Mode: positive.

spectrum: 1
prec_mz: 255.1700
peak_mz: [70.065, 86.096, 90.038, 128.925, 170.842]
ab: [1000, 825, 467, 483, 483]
ann: ["C4H8N+ (loss of C9H15NO3)", "C5H12N+ (loss of C8H11NO3)", null, null, null]
Assignment: Likely formula C13H22N2O3 ([M+H]+, ion C13H23N2O3+). (p = 0.76). RT 18.8 min. Energy setting: 50.

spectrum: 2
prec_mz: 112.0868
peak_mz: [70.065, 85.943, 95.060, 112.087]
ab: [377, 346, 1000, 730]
ann: ["C4H8N+ (loss of CH2N2)", null, "C5H7N2+ (loss of NH3)", "precursor"]
Assignment: Likely formula C5H9N3 ([M+H]+, ion C5H10N3+). (p = 0.83). RT 18.8 min. Energy setting: 50.
Possible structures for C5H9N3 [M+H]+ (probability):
  Betazole, NCCc1ccn[nH]1 0.34
  none of these 0.66

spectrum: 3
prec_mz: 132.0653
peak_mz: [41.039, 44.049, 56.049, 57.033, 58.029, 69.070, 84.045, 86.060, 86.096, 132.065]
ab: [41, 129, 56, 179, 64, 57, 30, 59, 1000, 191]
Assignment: Ion formula C5H10NO3+; adduct and structure open. Some main peaks are unassigned, so the spectrum may be mixed. The spectrum may be mixed. RT 18.8 min. Energy setting: 50.

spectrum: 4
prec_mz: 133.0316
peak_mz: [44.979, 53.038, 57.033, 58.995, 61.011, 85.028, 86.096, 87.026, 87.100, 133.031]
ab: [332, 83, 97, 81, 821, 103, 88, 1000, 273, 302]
ann: ["CHS+ (loss of C4H8O2)", "C4H5+ (loss of CH4O2S)", "C3H5O+ (loss of C2H4OS)", "C2H3S+ (loss of C3H6O2)", "C2H5S+ (loss of C3H4O2)", "C4H5O2+ (loss of CH4S)", null, "C4H7S+ (loss of CH2O2)", null, "precursor"]
Assignment: Likely formula C5H8O2S ([M+H]+, ion C5H9O2S+). (p = 0.73) The spectrum may be mixed. RT 18.8 min. Energy setting: 50.
Possible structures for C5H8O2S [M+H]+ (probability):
  3-methylsulfanyloxolan-2-one, CSC1CCOC1=O 0.19
  none of these 0.81

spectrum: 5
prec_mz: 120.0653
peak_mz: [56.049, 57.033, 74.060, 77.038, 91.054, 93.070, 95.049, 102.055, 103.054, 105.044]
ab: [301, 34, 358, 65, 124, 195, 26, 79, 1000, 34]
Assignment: Ion formula C4H10NO3+; adduct and structure open. RT 18.8 min. Energy setting: 50.

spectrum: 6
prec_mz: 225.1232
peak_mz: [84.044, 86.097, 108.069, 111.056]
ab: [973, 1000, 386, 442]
ann: ["C4H6NO+ (loss of C7H11NO2)", "C5H12N+ (loss of C6H5NO3)", null, "C5H7N2O+ (loss of C6H10O2)"]
Assignment: Likely formula C11H16N2O3 ([M+H]+, ion C11H17N2O3+). Likely class: Carboxylic acids and derivatives. (p = 0.72). RT 18.8 min. Energy setting: 50.
Possible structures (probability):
  Pyroglutamylleucine, CC(C)CC(NC(=O)C1CCC(=O)N1)C(=O)O as [M+H-H2O]+ 0.15
  2-methyl-2-(4-methyl-6-oxopyrimidin-1-yl)pentanoic acid, CCCC(C)(C(=O)O)n1cnc(C)cc1=O as [M+H]+ 0.03
  none of these 0.82

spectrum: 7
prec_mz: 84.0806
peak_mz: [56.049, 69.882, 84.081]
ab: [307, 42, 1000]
ann: ["C3H6N+ (loss of C2H4)", null, "precursor"]
Assignment: Ion formula C5H10N+; adduct and structure open. This scan alone may not settle the call. (p = 0.98). RT 18.8 min. Energy setting: 50.
Possible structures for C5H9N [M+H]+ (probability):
  Pentanenitrile, CCCCC#N 0.13
  2-Methylbutyronitrile, CCC(C)C#N 0.06
  none of these 0.81

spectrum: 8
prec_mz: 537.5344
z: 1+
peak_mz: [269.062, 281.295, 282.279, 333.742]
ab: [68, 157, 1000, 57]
ann: [null, "C18H37N2+", "C18H36NO+", null]
Assignment: Likely formula C34H68N2O2 ([M+H]+, ion C34H69N2O2+). Likely class: Fatty Acyls. (p = 0.82). RT 18.8 min. Energy setting: 50.
Possible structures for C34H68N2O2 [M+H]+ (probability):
  N-[2-(hexadecanoylamino)ethyl]hexadecanamide, CCCCCCCCCCCCCCCC(=O)NCCNC(=O)CCCCCCCCCCCCCCC 0.47
  2-hexyl-N-[2-(2-hexyldecanoylamino)ethyl]decanamide, CCCCCCCCC(CCCCCC)C(=O)NCCNC(=O)C(CCCCCC)CCCCCCCC 0.09
  none of these 0.44

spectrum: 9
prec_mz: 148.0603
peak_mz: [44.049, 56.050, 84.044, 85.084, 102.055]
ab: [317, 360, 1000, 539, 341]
ann: ["C2H6N+ (loss of C3H4O4)", "C3H6N+ (loss of C2H4O4)", "C4H6NO+ (loss of CH2O2 + H2O)", null, "C4H8NO2+ (loss of CH2O2)"]
Assignment: Likely formula C5H9NO4 ([M+H]+, ion C5H10NO4+). Likely class: Carboxylic acids and derivatives. (p = 0.90) The spectrum may be mixed. RT 18.8 min. Energy setting: 50.
Possible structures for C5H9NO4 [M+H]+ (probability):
  glutamic acid, NC(CCC(=O)O)C(=O)O 0.49
  4-Hydroxyglutamate semialdehyde, NC(CC(O)C=O)C(=O)O 0.04
  none of these 0.47

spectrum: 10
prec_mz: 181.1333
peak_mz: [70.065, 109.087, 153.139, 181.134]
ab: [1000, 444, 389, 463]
ann: ["C4H8N+ (loss of C6H9NO)", null, "C9H17N2+ (loss of CO)", "precursor"]
Assignment: Likely formula C10H16N2O ([M+H]+, ion C10H17N2O+). (p = 0.79) The spectrum may be mixed. RT 18.8 min. Energy setting: 50.
Possible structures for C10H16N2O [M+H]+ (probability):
  2-(3,4-dihydro-2H-pyrrol-4-yl)piperidine-1-carbaldehyde, O=CN1CCCCC1C1C=NCC1 0.15
  Smipine, O=CN1CCCCC1C1=NCCC1 0.04
  none of these 0.81

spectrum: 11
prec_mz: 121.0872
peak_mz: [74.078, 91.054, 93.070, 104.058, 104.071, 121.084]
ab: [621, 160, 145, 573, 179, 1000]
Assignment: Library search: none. Formula: undetermined. Fragments with one fitting formula: 93.070 C7H9+, 91.054 C7H7+. The spectrum may be mixed. RT 18.8 min. Energy setting: 50.

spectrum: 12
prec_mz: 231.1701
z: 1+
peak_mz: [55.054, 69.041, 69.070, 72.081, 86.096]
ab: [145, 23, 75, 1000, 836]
ann: ["C4H7+ (loss of C7H16N2O3)", null, "C5H9+ (loss of C6H14N2O3)", "C4H10N+ (loss of C7H13NO3)", "C5H12N+ (loss of C6H11NO3)"]
Assignment: [M+H]+ of C11H22N2O3; a weak lead is ValylIsoleucine, CCC(C)C(NC(=O)C(N)C(C)C)C(=O)O or something close to it. Likely class: Carboxylic acids and derivatives. (p = 0.55). RT 18.8 min. Energy setting: 50.

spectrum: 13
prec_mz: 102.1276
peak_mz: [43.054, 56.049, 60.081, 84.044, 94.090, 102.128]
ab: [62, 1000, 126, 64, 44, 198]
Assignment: Likely formula C6H15N ([M+H]+, ion C6H16N+). The spectrum may be mixed. RT 18.8 min. Energy setting: 50.

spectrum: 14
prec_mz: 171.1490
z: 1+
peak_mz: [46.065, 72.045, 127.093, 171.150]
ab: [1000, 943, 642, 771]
ann: ["C2H8N+ (loss of C7H11NO)", "C3H6NO+ (loss of C6H13N)", null, "precursor"]
Assignment: Likely formula C9H18N2O ([M+H]+, ion C9H19N2O+). (p = 0.79). RT 18.8 min. Energy setting: 50.

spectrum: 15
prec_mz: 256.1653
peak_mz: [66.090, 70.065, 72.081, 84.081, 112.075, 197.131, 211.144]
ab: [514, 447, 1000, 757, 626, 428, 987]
ann: [null, "C4H8N+ (loss of C8H14N2O3)", "C4H10N+ (loss of C8H12N2O3)", "C5H10N+ (loss of C7H12N2O3)", "C6H10NO+ (loss of C6H12N2O2)", null, "C11H19N2O2+ (loss of CH3NO)"]
Assignment: Tentative composition C12H22N3O3+. (p = 0.72). RT 18.8 min. Energy setting: 50.

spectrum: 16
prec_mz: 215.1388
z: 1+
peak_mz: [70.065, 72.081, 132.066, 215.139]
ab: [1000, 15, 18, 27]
ann: ["C4H8N+ (loss of C6H11NO3)", null, null, "precursor"]
Assignment: Likely H-Pro-Val-OH, CC(C)C(NC(=O)C1CCCN1)C(=O)O or a close isomer (C10H18N2O3, [M+H]+). Likely class: Carboxylic acids and derivatives. (p = 0.78). RT 18.8 min. Energy setting: 50.
Possible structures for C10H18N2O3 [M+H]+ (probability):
  H-Pro-Val-OH, CC(C)C(NC(=O)C1CCCN1)C(=O)O 0.78
  none of these 0.22

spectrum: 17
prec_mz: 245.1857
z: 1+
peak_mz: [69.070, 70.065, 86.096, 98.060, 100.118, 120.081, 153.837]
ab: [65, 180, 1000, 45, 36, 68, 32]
ann: ["C5H9+ (loss of C7H16N2O3)", "C4H8N+ (loss of C8H17NO3)", "C5H12N+ (loss of C7H13NO3)", "C5H8NO+ (loss of C7H17NO2)", null, "C8H10N+ (loss of C4H15NO3)", null]
Assignment: [M+H]+ of C12H24N2O3; a weak lead is H-Leu-Ile-OH, CCC(C)C(NC(=O)C(N)CC(C)C)C(=O)O or something close to it. Likely class: Carboxylic acids and derivatives. (p = 0.57). RT 18.9 min. Energy setting: 50.

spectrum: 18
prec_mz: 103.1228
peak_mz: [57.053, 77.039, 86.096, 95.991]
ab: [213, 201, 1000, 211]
ann: [null, null, "C5H12N+ (loss of NH3)", null]
Assignment: Likely formula C5H14N2 ([M+H]+, ion C5H15N2+). Likely class: Organonitrogen compounds. This scan alone may not settle the call. (p = 0.90). RT 18.9 min. Energy setting: 50.
Possible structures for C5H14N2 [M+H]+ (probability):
  Cadaverine, NCCCCCN 0.27
  Dimethylaminopropylamine, CN(C)CCCN 0.04
  N-Isopropylethylenediamine, CC(C)NCCN 0.03
  none of these 0.66

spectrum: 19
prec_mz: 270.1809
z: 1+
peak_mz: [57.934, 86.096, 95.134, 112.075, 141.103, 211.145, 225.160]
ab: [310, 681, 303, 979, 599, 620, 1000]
ann: [null, "C5H12N+ (loss of C8H12N2O3)", null, "C6H10NO+ (loss of C7H14N2O2)", "C7H13N2O+ (loss of C6H11NO2)", "C11H19N2O2+ (loss of C2H5NO)", "C12H21N2O2+ (loss of CH3NO)"]
Assignment: Ion formula C13H24N3O3+; adduct and structure open. Likely class: Carboxylic acids and derivatives. This scan alone may not settle the call. (p = 0.92). RT 18.9 min. Energy setting: 50.

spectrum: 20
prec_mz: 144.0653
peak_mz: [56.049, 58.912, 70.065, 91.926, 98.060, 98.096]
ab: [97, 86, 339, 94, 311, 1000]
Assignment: Likely formula C6H9NO3 ([M+H]+, ion C6H10NO3+). Some main peaks are unassigned, so the spectrum may be mixed. RT 18.9 min. Energy setting: 50.

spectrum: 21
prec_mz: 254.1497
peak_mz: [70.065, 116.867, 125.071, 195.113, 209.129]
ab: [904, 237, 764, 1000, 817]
ann: ["C4H8N+ (loss of C8H12N2O3)", null, "C6H9N2O+ (loss of C6H11NO2)", "C10H15N2O2+ (loss of C2H5NO)", "C11H17N2O2+ (loss of CH3NO)"]
Assignment: Tentative composition C12H20N3O3+. (p = 0.70). RT 18.9 min. Energy setting: 50.

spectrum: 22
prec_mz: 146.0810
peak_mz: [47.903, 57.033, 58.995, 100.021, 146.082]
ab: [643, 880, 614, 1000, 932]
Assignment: Tentative composition C6H12NO3+. RT 18.9 min. Energy setting: 50.

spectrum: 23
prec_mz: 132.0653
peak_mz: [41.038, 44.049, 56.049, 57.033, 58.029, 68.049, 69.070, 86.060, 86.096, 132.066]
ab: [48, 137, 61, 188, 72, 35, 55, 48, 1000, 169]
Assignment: Ion formula C5H10NO3+; adduct and structure open. Some main peaks are unassigned, so the spectrum may be mixed. The spectrum may be mixed. RT 18.9 min. Energy setting: 50.

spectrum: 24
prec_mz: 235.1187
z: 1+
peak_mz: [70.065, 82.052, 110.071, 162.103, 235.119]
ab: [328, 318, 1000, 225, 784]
ann: ["C4H8N+ pyrrolinium (proline/pyrrolidine immonium)", null, "C5H8N3+ histidine immonium", "C9H12N3+ (loss of C2H3NO2)", "precursor"]
Assignment: [M+H]+ of C11H14N4O2, probably Cyclo(his-pro), O=C1C(Cc2cnc[nH]2)N=C(O)C2CCCN12. Likely class: Carboxylic acids and derivatives. (p = 0.86). RT 18.9 min. Energy setting: 50.
Possible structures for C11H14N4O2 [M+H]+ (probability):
  Cyclo(his-pro), O=C1C(Cc2cnc[nH]2)N=C(O)C2CCCN12 0.86
  none of these 0.14

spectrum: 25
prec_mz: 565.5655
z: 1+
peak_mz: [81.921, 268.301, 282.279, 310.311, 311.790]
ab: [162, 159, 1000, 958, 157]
ann: [null, null, "C18H36NO+", "C20H40NO+", null]
Assignment: Tentative composition C36H73N2O2+. (p = 0.52). RT 18.9 min. Energy setting: 50.
Possible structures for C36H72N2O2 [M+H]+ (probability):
  N-[2-(hexadecanoylamino)ethyl]octadecanamide, CCCCCCCCCCCCCCCCCC(=O)NCCNC(=O)CCCCCCCCCCCCCCC 0.37
  none of these 0.63

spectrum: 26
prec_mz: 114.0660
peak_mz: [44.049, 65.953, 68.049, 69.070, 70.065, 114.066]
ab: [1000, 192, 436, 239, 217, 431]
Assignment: Likely formula C4H7N3O ([M+H]+, ion C4H8N3O+). RT 18.9 min. Energy setting: 50.

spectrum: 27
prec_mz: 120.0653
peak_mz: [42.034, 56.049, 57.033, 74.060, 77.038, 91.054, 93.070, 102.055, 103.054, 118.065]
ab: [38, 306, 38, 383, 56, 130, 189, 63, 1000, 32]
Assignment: Ion formula C4H10NO3+; adduct and structure open. RT 18.9 min. Energy setting: 50.

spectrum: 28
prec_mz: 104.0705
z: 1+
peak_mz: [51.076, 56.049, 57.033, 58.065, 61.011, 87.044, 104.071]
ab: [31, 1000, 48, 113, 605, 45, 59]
ann: [null, "C3H6N+ (loss of CH4O2)", "C3H5O+ (loss of CH5NO)", "C3H8N+ (loss of CH2O2)", null, "C4H7O2+ (loss of NH3)", "precursor"]
Assignment: Likely formula C4H9NO2 ([M+H]+, ion C4H10NO2+). (p = 0.86). RT 18.9 min. Energy setting: 50.
Possible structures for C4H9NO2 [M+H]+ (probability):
  (3-aminooxetan-3-yl)methanol, NC1(CO)COC1 0.11
  none of these 0.89

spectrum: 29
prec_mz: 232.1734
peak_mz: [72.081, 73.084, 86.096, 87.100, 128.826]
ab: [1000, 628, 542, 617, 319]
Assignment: Ion formula C11H23N2O3+; adduct and structure open. The selected precursor is its M+1 isotope peak. RT 18.9 min. Energy setting: 50.

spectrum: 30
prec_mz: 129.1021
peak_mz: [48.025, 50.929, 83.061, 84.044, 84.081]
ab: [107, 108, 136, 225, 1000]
ann: [null, null, "C4H7N2+ (loss of C2H6O)", "C4H6NO+ (loss of C2H7N)", "C5H10N+ (loss of CH3NO)"]
Assignment: Likely formula C6H12N2O ([M+H]+, ion C6H13N2O+). Likely class: Carboxylic acids and derivatives. (p = 0.90). RT 18.9 min. Energy setting: 50.
Possible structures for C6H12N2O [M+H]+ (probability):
  NC1CCCCNC1=O 0.18
  none of these 0.82

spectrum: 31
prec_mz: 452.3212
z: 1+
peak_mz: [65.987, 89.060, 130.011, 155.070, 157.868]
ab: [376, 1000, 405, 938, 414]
ann: [null, "C4H9O2+", null, "C8H11O3+", null]
Assignment: [M+NH4]+ of C22H42O8; best candidate, uncertain: Bis[2-(2-butoxyethoxy)ethyl] hexandioate, CCCCOCCOCCOC(=O)CCCCC(=O)OCCOCCOCCCC. This scan alone may not settle the call. (p = 0.68). RT 18.9 min. Energy setting: 50.
Possible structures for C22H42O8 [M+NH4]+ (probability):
  Bis[2-(2-butoxyethoxy)ethyl] hexandioate, CCCCOCCOCCOC(=O)CCCCC(=O)OCCOCCOCCCC 0.68
  bis[2-[2-(2-methylpropoxy)ethoxy]ethyl] hexanedioate, CC(C)COCCOCCOC(=O)CCCCC(=O)OCCOCCOCC(C)C 0.04
  none of these 0.28

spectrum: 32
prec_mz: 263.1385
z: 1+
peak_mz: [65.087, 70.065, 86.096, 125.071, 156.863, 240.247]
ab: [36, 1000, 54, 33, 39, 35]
ann: [null, "C4H8N+ (loss of C10H11NO3)", "C5H12N+ (loss of C9H7NO3)", null, null, null]
Assignment: Likely formula C14H18N2O3 ([M+H]+, ion C14H19N2O3+). This scan alone may not settle the call. (p = 0.81). RT 18.9 min. Energy setting: 50.
Possible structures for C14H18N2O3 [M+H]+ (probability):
  Prolylyphenylalanine, O=C(O)C(Cc1ccccc1)NC(=O)C1CCCN1 0.10
  none of these 0.90

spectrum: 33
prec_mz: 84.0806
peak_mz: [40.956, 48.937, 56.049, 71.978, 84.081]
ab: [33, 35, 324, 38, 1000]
ann: [null, null, "C3H6N+ (loss of C2H4)", null, "precursor"]
Assignment: Likely formula C5H9N ([M+H]+, ion C5H10N+). (p = 0.86). RT 18.9 min. Energy setting: 50.
Possible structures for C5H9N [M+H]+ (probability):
  2-Methylbutyronitrile, CCC(C)C#N 0.14
  none of these 0.86

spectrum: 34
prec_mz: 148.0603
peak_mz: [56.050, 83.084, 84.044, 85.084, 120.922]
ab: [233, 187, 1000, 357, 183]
ann: ["C3H6N+ (loss of C2H4O4)", null, "C4H6NO+ (loss of CH2O2 + H2O)", null, null]
Assignment: [M+H]+ of C5H9NO4; a weak lead is glutamic acid, NC(CCC(=O)O)C(=O)O or something close to it. Likely class: Carboxylic acids and derivatives. (p = 0.53). RT 18.9 min. Energy setting: 50.
Possible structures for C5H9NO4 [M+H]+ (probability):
  glutamic acid, NC(CCC(=O)O)C(=O)O 0.48
  4-Hydroxyglutamate semialdehyde, NC(CC(O)C=O)C(=O)O 0.07
  none of these 0.45

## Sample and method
Organism: Escherichia coli
Acquired on: Thermo Orbitrap Exploris 240
Material: culture supernatant
Strain: clinical isolate
Dose: 4x MIC
Time: 2 h
Dataset: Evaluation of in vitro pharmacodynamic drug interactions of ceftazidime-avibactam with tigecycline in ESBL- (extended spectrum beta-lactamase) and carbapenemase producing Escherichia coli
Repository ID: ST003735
